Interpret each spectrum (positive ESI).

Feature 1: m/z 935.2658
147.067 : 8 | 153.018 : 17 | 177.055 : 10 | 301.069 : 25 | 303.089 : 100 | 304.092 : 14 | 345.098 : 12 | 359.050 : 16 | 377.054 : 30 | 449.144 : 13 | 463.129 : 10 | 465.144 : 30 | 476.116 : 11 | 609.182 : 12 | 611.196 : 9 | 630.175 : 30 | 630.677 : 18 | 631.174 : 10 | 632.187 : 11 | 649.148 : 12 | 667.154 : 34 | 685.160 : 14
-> Likely formula C39H50O26 ([M+H]+, ion C39H51O26+). Estimated probability 0.73. Elutes at 167 s.
Peak formulas, by exact mass: 153.018 = C7H5O4+; 177.055 = C10H9O3+; 301.069 = C16H13O6+; 303.089 = C9H19O11+; 377.054 = C10H17O15+; 631.174 = C23H35O20+; 649.148 = C22H33O22+

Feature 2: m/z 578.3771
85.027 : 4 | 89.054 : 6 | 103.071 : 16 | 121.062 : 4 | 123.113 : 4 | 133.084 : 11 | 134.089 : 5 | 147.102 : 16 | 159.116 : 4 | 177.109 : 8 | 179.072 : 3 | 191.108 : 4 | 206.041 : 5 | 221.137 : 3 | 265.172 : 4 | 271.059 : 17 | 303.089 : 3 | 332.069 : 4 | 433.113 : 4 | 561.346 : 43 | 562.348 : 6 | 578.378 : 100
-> Composition C25H56NO13+; not identified further. This scan alone may not settle the call. Elutes at 167 s.

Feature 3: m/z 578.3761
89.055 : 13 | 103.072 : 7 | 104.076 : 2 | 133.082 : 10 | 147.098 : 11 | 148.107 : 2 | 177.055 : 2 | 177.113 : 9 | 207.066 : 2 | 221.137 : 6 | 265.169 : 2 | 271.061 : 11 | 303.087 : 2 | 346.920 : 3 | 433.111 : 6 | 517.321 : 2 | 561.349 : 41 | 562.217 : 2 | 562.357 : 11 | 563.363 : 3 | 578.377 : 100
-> Composition C25H56NO13+; not identified further. Elutes at 168 s.

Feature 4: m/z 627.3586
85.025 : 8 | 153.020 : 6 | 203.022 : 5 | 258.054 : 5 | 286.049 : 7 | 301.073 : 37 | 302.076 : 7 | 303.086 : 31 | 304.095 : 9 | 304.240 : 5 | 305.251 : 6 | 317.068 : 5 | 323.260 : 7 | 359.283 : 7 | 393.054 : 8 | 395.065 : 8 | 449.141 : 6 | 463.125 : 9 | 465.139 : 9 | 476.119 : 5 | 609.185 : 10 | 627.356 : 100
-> Best ion formula, uncertain: C27H56NaO14+. This ion alone may not settle the call. Elutes at 168 s.

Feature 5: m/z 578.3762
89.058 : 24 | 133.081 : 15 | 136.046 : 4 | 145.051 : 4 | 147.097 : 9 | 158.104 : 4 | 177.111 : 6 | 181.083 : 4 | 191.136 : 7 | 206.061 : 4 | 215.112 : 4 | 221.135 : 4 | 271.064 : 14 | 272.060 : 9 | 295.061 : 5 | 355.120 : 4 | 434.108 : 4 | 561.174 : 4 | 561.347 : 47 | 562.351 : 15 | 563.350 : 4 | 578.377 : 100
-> Likely formula C25H52O13 ([M+NH4]+, ion C25H56NO13+). Likely class: Organooxygen compounds. This scan alone may not settle the call. Estimated probability 0.91. Elutes at 169 s.
Peak formulas, by exact mass: 89.058 = C4H9O2+; 177.111 = C8H17O4+; 206.061 = C14H8NO+; 271.064 = C8H15O10+; 272.060 = C7H14NO10+; 561.347 = C25H53O13+; 578.377 = precursor
Ranked candidates for C25H52O13 [M+NH4]+: 0.47 COCCOCCOCCOCCOCCOCCOCCOCCOCCOCCOCCOCCO; 0.53 something else

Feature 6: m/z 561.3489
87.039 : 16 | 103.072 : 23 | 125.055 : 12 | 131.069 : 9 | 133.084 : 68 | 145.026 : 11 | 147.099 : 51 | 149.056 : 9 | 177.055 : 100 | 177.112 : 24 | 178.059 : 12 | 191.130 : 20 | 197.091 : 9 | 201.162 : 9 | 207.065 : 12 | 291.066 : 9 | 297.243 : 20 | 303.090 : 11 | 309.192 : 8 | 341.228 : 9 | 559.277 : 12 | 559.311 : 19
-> Best ion formula, uncertain: C25H53O13+. This scan alone may not settle the call. Much of the strong signal is not assigned to this ion. Elutes at 169 s.

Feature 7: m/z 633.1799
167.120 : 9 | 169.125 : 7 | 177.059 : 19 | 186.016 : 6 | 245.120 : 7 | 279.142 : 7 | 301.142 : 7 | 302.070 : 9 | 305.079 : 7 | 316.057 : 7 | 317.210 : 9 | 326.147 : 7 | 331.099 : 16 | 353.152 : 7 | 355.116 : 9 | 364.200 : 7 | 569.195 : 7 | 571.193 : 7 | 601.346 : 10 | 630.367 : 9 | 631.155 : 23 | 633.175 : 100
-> Best ion formula, uncertain: C28H34NaO15+. This scan alone may not settle the call. Estimated probability 0.85. Elutes at 170 s.
Peak formulas, by exact mass: 279.142 = C12H23O7+; 633.175 = precursor
Ranked candidates for C28H34O15 [M+Na]+: 0.15 Hesperidin, COc1ccc(C2CC(=O)c3c(O)cc(OC4OC(COC5OC(C)C(O)C(O)C5O)C(O)C(O)C4O)cc3O2)cc1O; 0.05 Clematin, COc1cc(C2CC(=O)c3c(O)cc(OC4OC(COC5OC(C)C(O)C(O)C5O)C(O)C(O)C4O)cc3O2)ccc1O; 0.03 Neohesperidin, COc1ccc(C2CC(=O)c3c(O)cc(OC4OC(CO)C(O)C(O)C4OC4OC(C)C(O)C(O)C4O)cc3O2)cc1O; 0.77 something else

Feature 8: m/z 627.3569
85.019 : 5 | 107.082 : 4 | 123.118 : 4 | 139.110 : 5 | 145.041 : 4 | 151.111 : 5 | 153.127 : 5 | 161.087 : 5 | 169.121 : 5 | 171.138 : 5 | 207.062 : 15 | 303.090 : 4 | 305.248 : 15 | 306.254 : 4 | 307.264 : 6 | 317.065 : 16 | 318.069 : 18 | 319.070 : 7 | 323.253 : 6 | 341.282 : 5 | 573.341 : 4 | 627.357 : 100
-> Best ion formula, uncertain: C27H56NaO14+. This ion alone may not settle the call. Estimated probability 0.71. Elutes at 171 s.
Peak formulas, by exact mass: 151.111 = C10H15O+; 153.127 = C10H17O+; 171.138 = C10H19O2+; 303.090 = C9H19O11+; 305.248 = C20H33O2+; 307.264 = C20H35O2+; 323.253 = C18H36NaO3+; 573.341 = C26H53O13+; 627.357 = precursor

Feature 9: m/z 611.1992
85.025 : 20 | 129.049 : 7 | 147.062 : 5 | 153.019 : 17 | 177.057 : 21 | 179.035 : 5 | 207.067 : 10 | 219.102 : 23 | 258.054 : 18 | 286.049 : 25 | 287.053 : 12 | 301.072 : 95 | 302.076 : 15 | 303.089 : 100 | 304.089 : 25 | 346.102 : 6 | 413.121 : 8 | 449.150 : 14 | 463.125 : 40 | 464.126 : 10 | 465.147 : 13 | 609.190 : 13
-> Likely Hesperidin, COc1ccc(C2CC(=O)c3c(O)cc(OC4OC(COC5OC(C)C(O)C(O)C5O)C(O)C(O)C4O)cc3O2)cc1O or a close isomer (C28H34O15, [M+H]+). Likely class: Flavonoids. Estimated probability 0.80. Elutes at 172 s.
Peak formulas, by exact mass: 219.102 = C13H15O3+; 301.072 = C16H13O6+; 303.089 = C9H19O11+; 413.121 = C22H21O8+; 463.125 = C22H23O11+
Ranked candidates for C28H34O15 [M+H]+: 0.34 Hesperidin, COc1ccc(C2CC(=O)c3c(O)cc(OC4OC(COC5OC(C)C(O)C(O)C5O)C(O)C(O)C4O)cc3O2)cc1O; 0.04 Neohesperidin, COc1ccc(C2CC(=O)c3c(O)cc(OC4OC(CO)C(O)C(O)C4OC4OC(C)C(O)C(O)C4O)cc3O2)cc1O; 0.04 Clematin, COc1cc(C2CC(=O)c3c(O)cc(OC4OC(COC5OC(C)C(O)C(O)C5O)C(O)C(O)C4O)cc3O2)ccc1O; 0.04 COc1ccc(C=CC(=O)c2c(O)cc(OC3OC(CO)C(O)C(O)C3OC3OC(C)C(O)C(O)C3O)cc2O)cc1O; 0.54 something else

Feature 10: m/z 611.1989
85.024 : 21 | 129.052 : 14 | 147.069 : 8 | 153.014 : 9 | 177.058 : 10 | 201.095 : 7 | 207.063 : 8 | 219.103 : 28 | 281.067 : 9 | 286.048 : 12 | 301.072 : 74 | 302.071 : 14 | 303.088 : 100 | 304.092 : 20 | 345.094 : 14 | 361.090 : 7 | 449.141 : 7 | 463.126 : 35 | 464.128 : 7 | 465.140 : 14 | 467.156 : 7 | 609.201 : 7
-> Likely Hesperidin, COc1ccc(C2CC(=O)c3c(O)cc(OC4OC(COC5OC(C)C(O)C(O)C5O)C(O)C(O)C4O)cc3O2)cc1O or a close isomer (C28H34O15, [M+H]+). Estimated probability 0.79. Elutes at 173 s.
Peak formulas, by exact mass: 207.063 = C11H11O4+; 281.067 = C13H13O7+; 301.072 = C16H13O6+; 345.094 = C18H17O7+; 361.090 = C18H17O8+; 449.141 = C22H25O10+; 463.126 = C22H23O11+; 465.140 = C22H25O11+; 467.156 = C22H27O11+
Ranked candidates for C28H34O15 [M+H]+: 0.33 Hesperidin, COc1ccc(C2CC(=O)c3c(O)cc(OC4OC(COC5OC(C)C(O)C(O)C5O)C(O)C(O)C4O)cc3O2)cc1O; 0.04 Neohesperidin, COc1ccc(C2CC(=O)c3c(O)cc(OC4OC(CO)C(O)C(O)C4OC4OC(C)C(O)C(O)C4O)cc3O2)cc1O; 0.04 Clematin, COc1cc(C2CC(=O)c3c(O)cc(OC4OC(COC5OC(C)C(O)C(O)C5O)C(O)C(O)C4O)cc3O2)ccc1O; 0.04 COc1ccc(C=CC(=O)c2c(O)cc(OC3OC(CO)C(O)C(O)C3OC3OC(C)C(O)C(O)C3O)cc2O)cc1O; 0.55 something else

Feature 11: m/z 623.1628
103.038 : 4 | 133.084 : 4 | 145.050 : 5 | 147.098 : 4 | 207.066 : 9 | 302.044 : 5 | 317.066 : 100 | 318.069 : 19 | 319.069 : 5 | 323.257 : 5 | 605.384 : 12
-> Likely formula C28H30O16 ([M+H]+, ion C28H31O16+). This scan alone may not settle the call. Estimated probability 0.74. Elutes at 173 s.
Peak formulas, by exact mass: 103.038 = C4H7O3+; 145.050 = C6H9O4+; 207.066 = C11H11O4+; 317.066 = C16H13O7+

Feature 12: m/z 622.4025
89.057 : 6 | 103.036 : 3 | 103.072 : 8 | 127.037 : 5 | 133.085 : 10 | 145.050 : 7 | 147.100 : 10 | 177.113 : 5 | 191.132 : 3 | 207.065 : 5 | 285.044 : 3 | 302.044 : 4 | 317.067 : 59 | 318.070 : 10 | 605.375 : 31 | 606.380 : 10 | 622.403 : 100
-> Best ion formula, uncertain: C27H60NO14+. Elutes at 175 s.

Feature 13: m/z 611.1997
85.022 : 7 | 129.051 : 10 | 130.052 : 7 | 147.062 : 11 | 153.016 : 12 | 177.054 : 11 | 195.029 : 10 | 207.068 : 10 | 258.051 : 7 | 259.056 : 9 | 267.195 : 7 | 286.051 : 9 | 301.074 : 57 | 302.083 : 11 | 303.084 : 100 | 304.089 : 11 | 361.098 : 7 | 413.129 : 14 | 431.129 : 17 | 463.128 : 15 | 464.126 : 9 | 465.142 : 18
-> Likely Hesperidin, COc1ccc(C2CC(=O)c3c(O)cc(OC4OC(COC5OC(C)C(O)C(O)C5O)C(O)C(O)C4O)cc3O2)cc1O or a close isomer (C28H34O15, [M+H]+). Estimated probability 0.76. Elutes at 176 s.
Peak formulas, by exact mass: 153.016 = C7H5O4+; 177.054 = C10H9O3+; 195.029 = C9H7O5+; 267.195 = C16H27O3+; 301.074 = C9H17O11+; 303.084 = C16H15O6+; 361.098 = C11H21O13+; 413.129 = C15H25O13+; 431.129 = C22H23O9+
Ranked candidates for C28H34O15 [M+H]+: 0.32 Hesperidin, COc1ccc(C2CC(=O)c3c(O)cc(OC4OC(COC5OC(C)C(O)C(O)C5O)C(O)C(O)C4O)cc3O2)cc1O; 0.04 Neohesperidin, COc1ccc(C2CC(=O)c3c(O)cc(OC4OC(CO)C(O)C(O)C4OC4OC(C)C(O)C(O)C4O)cc3O2)cc1O; 0.04 Clematin, COc1cc(C2CC(=O)c3c(O)cc(OC4OC(COC5OC(C)C(O)C(O)C5O)C(O)C(O)C4O)cc3O2)ccc1O; 0.04 COc1ccc(C=CC(=O)c2c(O)cc(OC3OC(CO)C(O)C(O)C3OC3OC(C)C(O)C(O)C3O)cc2O)cc1O; 0.56 something else

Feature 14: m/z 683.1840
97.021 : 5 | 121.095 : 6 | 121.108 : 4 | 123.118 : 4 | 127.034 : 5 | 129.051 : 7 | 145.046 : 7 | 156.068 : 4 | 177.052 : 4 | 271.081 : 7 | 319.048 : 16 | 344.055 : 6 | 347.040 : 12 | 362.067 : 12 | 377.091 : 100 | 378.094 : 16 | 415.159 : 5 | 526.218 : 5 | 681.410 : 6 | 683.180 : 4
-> Likely formula C30H34O18 ([M+H]+, ion C30H35O18+). Estimated probability 0.88. Elutes at 176 s.
Peak formulas, by exact mass: 271.081 = C12H15O7+; 319.048 = C8H15O13+; 347.040 = C16H11O9+; 377.091 = C11H21O14+; 415.159 = C19H27O10+; 683.180 = precursor

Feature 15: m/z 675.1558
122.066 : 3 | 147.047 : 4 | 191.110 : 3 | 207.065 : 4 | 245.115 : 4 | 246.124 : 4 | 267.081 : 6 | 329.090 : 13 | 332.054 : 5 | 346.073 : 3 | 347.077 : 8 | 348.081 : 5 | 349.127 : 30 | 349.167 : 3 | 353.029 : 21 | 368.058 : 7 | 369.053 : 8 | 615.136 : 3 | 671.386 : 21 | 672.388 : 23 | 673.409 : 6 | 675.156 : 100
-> Best ion formula, uncertain: C29H32NaO17+. This scan alone may not settle the call. Estimated probability 0.81. Elutes at 176 s.
Peak formulas, by exact mass: 207.065 = C11H11O4+; 347.077 = C17H15O8+; 615.136 = C29H27O15+; 675.156 = precursor

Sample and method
Organism or sample type: Citrus sinensis
Acquired on: maXis 4G
Material: leaf
Extract: ethanol (100%)
Project: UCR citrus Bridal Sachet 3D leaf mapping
Tags: citrus, orange, HLB, greening, leaf
